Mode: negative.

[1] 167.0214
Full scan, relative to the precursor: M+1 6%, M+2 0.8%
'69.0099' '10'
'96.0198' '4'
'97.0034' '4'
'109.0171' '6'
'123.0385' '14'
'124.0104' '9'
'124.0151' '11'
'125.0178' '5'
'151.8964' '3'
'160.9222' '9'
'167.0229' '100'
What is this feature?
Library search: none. No formula scored well. Mass differences fit HNCO to 124.0151. Elutes at 0.9 min. Collision energy 15.

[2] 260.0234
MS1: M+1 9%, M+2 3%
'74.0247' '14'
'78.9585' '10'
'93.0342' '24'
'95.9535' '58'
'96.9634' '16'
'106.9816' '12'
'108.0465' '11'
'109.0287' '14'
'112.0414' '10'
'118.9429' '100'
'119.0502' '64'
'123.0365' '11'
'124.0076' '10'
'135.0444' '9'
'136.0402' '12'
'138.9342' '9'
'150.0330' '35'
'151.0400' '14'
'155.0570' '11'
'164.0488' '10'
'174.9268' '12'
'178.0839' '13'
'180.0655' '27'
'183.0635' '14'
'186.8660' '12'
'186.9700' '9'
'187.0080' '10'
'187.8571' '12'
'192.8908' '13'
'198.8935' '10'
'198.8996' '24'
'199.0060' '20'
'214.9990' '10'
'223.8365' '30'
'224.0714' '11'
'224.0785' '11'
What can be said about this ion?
Tentative composition C9H10NO6S-. (p = 0.58). Elutes at 0.9 min. Collision energy 15.
Annotated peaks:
- 74.0247 C2H4NO2-
- 93.0342 C6H5O-
- 106.9816 C2H3O3S-
- 108.0465 C6H6NO-
- 109.0287 C6H5O2-
- 112.0414 C5H6NO2-
- 119.0502 C8H7O-
- 124.0076 C2H6NO3S-
- 135.0444 C8H7O2-
- 136.0402 C7H6NO2-
- 151.0400 C8H7O3-
- 180.0655 C9H10NO3- (SO3 lost)
- 187.0080 C7H7O4S- (C2H3NO2 lost)
- 199.0060 C8H7O4S- (CH3NO2 lost)
Structure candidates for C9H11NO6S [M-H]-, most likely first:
- 0.18 tyrosine O-sulfate, NC(Cc1ccc(OS(=O)(=O)O)cc1)C(=O)O
- 0.07 2-amino-3-(2-sulfooxyphenyl)propanoic acid, NC(Cc1ccccc1OS(=O)(=O)O)C(=O)O
- 0.03 NC(CC(=O)O)c1cccc(OS(=O)(=O)O)c1 (in silico)
- 0.72 something else

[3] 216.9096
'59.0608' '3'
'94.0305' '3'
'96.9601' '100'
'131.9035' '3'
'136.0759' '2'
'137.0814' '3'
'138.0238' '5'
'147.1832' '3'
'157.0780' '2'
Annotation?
Reads as inorganic or metal-containing ion. A better scan would help confirm this. (p = 0.78). Elutes at 0.9 min. Collision energy 15.

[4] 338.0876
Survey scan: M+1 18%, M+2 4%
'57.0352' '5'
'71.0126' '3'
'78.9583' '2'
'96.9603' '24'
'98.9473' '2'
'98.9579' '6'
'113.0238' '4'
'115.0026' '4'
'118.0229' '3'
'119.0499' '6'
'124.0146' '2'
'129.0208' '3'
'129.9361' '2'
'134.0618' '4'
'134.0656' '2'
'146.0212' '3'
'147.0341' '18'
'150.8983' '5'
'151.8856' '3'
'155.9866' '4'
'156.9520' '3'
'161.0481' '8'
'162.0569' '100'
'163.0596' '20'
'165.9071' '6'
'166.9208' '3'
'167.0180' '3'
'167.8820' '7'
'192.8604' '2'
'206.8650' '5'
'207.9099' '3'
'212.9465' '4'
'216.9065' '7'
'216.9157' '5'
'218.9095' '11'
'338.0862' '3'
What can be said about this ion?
Tentative composition C15H16NO8-. A better scan would help confirm this. (p = 0.78). Elutes at 0.9 min. Collision energy 15.
Annotated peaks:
- 57.0352 C3H5O-
- 119.0499 C8H7O-
- 134.0618 C8H8NO-
- 162.0569 C9H8NO2-
- 338.0862 precursor

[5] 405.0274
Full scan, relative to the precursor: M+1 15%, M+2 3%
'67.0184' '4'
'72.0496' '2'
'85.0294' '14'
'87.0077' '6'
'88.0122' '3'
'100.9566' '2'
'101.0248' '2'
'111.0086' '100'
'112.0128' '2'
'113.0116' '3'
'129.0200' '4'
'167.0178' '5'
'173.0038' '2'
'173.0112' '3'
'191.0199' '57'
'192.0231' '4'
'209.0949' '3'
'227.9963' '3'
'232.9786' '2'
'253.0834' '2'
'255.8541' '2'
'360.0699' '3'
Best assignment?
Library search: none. Ranked ion formulas (unconfirmed): C12H14N4O8PS- 0.21. Elutes at 1.0 min. Collision energy 15.

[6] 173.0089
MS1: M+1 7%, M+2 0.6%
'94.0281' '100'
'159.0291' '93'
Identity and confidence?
Tentative composition C6H5O6-. A better scan would help confirm this. Some main peaks are unassigned, so the spectrum may be mixed. Elutes at 1.1 min. Collision energy 15.

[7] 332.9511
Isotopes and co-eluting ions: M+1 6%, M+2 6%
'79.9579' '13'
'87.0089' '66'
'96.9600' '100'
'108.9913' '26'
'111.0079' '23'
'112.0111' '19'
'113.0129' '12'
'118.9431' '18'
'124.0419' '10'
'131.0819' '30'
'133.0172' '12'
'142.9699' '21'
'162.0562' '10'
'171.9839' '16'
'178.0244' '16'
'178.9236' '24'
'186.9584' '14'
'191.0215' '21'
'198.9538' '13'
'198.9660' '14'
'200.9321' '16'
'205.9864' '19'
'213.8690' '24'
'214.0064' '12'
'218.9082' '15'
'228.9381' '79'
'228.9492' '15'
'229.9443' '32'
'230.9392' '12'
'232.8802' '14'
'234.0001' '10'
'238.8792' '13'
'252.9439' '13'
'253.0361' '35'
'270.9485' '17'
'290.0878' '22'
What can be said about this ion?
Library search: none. No formula scored well. Elutes at 1.1 min. Collision energy 15.

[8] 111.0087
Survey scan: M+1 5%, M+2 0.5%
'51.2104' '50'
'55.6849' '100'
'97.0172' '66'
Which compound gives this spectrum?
The ion is C5H3O3-. May be an in-source fragment. Some main peaks are unassigned, so the spectrum may be mixed. Elutes at 1.1 min. Collision energy 15.

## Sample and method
Instrument: Waters SYNAPT G2-S
